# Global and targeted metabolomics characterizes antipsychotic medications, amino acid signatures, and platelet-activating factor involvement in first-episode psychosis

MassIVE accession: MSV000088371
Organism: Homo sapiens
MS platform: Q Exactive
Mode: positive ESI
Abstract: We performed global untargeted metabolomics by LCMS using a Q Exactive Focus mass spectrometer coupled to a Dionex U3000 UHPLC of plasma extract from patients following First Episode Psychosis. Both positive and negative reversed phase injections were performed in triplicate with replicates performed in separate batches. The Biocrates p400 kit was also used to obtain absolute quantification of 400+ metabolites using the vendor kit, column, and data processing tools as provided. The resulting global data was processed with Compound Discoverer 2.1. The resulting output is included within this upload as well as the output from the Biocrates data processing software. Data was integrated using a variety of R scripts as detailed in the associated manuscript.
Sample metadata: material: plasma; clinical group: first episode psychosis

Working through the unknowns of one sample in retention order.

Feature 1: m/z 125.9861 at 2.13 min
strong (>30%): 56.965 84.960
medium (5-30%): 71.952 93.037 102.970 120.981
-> Reads as inorganic or metal-containing ion.

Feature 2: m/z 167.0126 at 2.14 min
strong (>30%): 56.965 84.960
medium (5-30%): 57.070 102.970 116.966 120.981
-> Reads as inorganic or metal-containing ion.

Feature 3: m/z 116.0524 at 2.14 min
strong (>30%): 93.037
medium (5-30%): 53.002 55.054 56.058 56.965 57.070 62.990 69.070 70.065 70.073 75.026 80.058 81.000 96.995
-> Likely aluminium adduct ion: AlC3H9N2O+. This scan alone may not settle the call.

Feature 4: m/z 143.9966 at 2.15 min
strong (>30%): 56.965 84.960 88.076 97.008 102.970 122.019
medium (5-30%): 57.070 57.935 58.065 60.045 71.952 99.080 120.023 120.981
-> No annotation.

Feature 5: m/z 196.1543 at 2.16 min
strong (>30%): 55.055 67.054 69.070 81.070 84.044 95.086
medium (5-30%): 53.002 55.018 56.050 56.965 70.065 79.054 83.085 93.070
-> Not annotated.

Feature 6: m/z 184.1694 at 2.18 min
strong (>30%): 184.169 [C11H22NO+ (precursor)]
medium (5-30%): 53.002 [C3HO+] 55.055 [C4H7+] 55.935 56.965 57.070 [C4H9+] 69.070 [C5H9+] 72.937 83.085 [C6H11+]
weak (<5%): 55.018 [C3H3O+] 56.942 67.054 [C5H7+] 90.948 113.963
-> C11H22NO+; most likely C11H21NO as [M+H]+. No structure assigned.
Chance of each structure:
azacyclododecan-2-one, O=C1CCCCCCCCCCN1 as [M+H]+ 12%
11-aminoundecanoicacid, NCCCCCCCCCCC(=O)O as [M+H-H2O]+ 4%
none of these 84%

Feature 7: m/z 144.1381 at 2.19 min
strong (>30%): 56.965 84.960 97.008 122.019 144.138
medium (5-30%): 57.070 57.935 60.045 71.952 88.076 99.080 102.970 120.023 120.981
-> Tentative composition C8H18NO+. This spectrum alone may not be enough to confirm it. Some main peaks are unassigned, so the spectrum may be mixed.

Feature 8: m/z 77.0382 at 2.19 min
strong (>30%): 50.015 [C4H2+•] 51.023 [C4H3+ (loss of C2H2)]
medium (5-30%): 53.002 53.039 55.935 56.965 72.937 77.039 [C6H5+ (precursor)]
-> Tentatively Phenol, Oc1ccccc1 (C6H6O, [M+H-H2O]+).
Chance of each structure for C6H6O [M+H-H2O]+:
Phenol, Oc1ccccc1 68%
none of these 32%

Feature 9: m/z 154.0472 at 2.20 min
strong (>30%): 50.016 [C4H2+•] 53.003 [C3HO+] 53.039 [C4H5+] 55.935 56.965 67.042 72.937 80.049 [C5H6N+ (loss of C2H2O3)] 90.948 92.049 [C6H6N+ (loss of CH2O3)] 96.044 [C5H6NO+ (loss of C2H2O2)] 110.060 [C6H8NO+ (loss of CO2)] 126.055 [C6H8NO2+ (loss of CO)] 154.050 [C7H8NO3+ (precursor)]
-> C7H8NO3+; most likely C7H7NO3 as [M+H]+. No structure assigned.

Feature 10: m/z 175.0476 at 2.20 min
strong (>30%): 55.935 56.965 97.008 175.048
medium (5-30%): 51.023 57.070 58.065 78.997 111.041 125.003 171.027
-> Composition C7H8N2NaO2+; not identified further. This ion alone may not settle the call. Some main peaks are unassigned, so the spectrum may be mixed.

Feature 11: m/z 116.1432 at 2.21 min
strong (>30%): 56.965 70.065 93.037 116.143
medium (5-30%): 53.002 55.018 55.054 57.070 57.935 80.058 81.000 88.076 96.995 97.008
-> Neutral losses: C3H9N to 57.070. By mass alone: 57.070 C4H9+.

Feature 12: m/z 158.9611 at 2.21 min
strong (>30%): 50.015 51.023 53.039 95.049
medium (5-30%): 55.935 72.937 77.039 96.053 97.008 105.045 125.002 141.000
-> Likely iron adduct ion: FeC3H5NO3+. This scan alone may not settle the call.

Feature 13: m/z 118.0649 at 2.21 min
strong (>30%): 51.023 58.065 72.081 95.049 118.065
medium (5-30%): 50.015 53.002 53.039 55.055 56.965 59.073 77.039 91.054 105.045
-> Composition C8H8N+; not identified further.

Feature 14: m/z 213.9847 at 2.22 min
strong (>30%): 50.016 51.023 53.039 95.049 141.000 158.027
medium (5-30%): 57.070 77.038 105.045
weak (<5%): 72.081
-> Not annotated.

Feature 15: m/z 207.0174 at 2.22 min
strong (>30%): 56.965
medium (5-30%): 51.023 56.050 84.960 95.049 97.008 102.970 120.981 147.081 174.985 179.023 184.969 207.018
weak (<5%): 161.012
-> Likely calcium adduct ion: CaC5H11O6+.

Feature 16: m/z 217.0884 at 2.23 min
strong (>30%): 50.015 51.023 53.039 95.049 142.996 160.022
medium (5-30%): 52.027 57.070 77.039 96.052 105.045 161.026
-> By mass alone: 95.049 C6H7O+, 57.070 C4H9+, 53.039 C4H5+, 51.023 C4H3+.

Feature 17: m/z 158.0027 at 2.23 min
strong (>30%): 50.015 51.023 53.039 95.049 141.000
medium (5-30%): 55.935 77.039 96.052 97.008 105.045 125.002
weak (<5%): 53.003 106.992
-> By mass alone: 51.023 C4H3+.

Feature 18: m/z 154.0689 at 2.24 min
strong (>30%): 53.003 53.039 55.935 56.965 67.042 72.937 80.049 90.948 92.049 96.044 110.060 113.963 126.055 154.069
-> Likely N1-Methyl-2-pyridone-5-carboxamide, Cn1cc(C(N)=O)ccc1=O (C7H8N2O2, [M+H]+). Class: Pyridines and derivatives. The selected precursor is its M+1 isotope peak.

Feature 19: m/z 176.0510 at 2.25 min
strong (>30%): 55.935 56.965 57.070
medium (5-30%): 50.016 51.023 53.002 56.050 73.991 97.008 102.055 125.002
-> By mass alone: 57.070 C4H9+, 56.050 C3H6N+, 51.023 C4H3+.

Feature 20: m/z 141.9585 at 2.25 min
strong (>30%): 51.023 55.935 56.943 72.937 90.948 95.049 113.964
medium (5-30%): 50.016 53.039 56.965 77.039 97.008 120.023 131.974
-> Likely iron adduct ion: FeC3H4NO2+.

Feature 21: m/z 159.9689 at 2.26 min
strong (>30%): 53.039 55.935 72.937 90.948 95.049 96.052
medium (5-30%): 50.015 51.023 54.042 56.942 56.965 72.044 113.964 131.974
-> Likely iron adduct ion: FeC3H6NO3+.

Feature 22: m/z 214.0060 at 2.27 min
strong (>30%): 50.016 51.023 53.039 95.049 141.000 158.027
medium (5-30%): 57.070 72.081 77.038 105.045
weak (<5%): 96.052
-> No annotation.

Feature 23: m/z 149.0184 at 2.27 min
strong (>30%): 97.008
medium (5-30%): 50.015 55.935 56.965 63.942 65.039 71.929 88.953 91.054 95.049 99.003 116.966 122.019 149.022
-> Reads as inorganic or metal-containing ion. This scan alone may not settle the call.

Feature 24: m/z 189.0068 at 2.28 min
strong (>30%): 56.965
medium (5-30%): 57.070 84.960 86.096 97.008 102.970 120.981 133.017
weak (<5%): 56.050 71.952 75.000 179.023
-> Likely calcium adduct ion: CaC5H9O5+.

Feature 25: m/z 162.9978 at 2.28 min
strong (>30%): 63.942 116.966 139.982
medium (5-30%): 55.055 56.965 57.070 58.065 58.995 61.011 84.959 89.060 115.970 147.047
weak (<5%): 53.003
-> Reads as inorganic or metal-containing ion.

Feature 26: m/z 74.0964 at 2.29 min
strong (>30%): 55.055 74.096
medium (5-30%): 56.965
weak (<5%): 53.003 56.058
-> Tentative composition C4H12N+.

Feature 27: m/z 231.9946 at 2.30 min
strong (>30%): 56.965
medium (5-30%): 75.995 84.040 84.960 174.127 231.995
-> Reads as inorganic or metal-containing ion. This scan alone may not settle the call.

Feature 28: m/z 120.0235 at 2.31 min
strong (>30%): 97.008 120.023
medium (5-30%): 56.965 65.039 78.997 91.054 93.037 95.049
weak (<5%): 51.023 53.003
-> Unassigned.

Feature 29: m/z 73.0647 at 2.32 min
strong (>30%): 55.055 [C4H7+ (loss of H2O)]
medium (5-30%): 60.958 73.065 [C4H9O+ (precursor)]
-> C4H9O+; most likely C4H8O as [M+H]+. No structure assigned.
Chance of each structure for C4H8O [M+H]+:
Tetrahydrofuran, C1CCOC1 34%
Butanone, CCC(C)=O 8%
2-methylpropanal, CC(C)C=O 6%
Cyclobutanol, OC1CCC1 3%
none of these 49%
